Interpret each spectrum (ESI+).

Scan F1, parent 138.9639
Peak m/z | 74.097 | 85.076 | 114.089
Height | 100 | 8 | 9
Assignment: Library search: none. Formula: undetermined. Retention 14 s.

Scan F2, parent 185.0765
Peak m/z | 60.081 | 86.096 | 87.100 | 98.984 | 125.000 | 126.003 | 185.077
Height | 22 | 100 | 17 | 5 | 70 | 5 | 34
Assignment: C5H15NO4P, seen as [M]+; assigned to Phosphocholine, C[N+](C)(C)CCOP(=O)([O-])O. What was isolated is the M+1 isotope of that ion. (p = 0.90). Retention 22 s.

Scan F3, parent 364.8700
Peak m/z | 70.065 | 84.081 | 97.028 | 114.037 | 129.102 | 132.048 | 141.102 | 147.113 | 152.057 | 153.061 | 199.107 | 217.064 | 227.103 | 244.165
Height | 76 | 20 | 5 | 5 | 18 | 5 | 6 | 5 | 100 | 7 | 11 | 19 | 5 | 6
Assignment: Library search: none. Formula: undetermined. Low-mass fragments fit 147.113 C6H15N2O2+, 141.102 C7H13N2O+, 129.102 C6H13N2O+, 84.081 C5H10N+, 70.065 C4H8N+. Retention 25 s.

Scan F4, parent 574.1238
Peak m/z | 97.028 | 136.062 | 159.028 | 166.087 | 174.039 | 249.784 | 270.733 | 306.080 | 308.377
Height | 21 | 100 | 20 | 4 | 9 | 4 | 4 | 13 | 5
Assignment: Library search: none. Formula: undetermined. Low-mass fragments fit 136.062 C5H6N5+, 97.028 C5H5O2+. Retention 27 s.

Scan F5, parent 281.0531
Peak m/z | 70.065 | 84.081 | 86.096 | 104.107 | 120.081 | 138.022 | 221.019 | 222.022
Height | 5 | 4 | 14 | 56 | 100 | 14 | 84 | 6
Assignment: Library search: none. Formula: undetermined. Low-mass fragments fit 86.096 C5H12N+. Retention 30 s.

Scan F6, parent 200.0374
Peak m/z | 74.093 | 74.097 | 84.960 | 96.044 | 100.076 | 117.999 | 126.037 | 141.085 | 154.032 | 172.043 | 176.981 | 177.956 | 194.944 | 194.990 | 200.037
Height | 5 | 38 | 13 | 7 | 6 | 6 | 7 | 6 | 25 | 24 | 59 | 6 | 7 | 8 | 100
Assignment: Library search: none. Formula: undetermined. Losses from the precursor: CO to 172.043, CH2O2 to 154.032, C2H2O3 to 126.037. Low-mass fragments fit 96.044 C5H6NO+. Retention 43 s.

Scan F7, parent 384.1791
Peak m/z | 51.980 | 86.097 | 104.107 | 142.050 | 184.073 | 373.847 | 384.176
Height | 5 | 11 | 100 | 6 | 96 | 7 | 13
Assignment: A weak lead: LPC 7:1;O, C15H30NO8P, [M+H]+. (p = 0.83). Retention 50 s.
Fragment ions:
  86.097: C5H12N+
  104.107: C5H14NO+
  142.050: C6H8NO3+
  184.073: C5H15NO4P+
  384.176: precursor

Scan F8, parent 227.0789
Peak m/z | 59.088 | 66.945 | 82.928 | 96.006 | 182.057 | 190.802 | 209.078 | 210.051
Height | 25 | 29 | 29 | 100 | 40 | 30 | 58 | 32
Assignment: Tentatively Tryptophan, NC(Cc1c[nH]c2ccccc12)C(=O)O or a related isomer (C11H12N2O2, [M+Na]+). Retention 56 s.

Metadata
Species: Mus musculus
Mass spectrometer: Q Exactive
Study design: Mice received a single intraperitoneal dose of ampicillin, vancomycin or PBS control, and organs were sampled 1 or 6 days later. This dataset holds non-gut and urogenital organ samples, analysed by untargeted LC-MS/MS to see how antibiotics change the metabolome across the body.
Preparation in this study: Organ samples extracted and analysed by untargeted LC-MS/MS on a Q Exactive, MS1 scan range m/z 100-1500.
Material: thymus
Sex: female
Data set: ABX 3D Mouse Plates 22-28
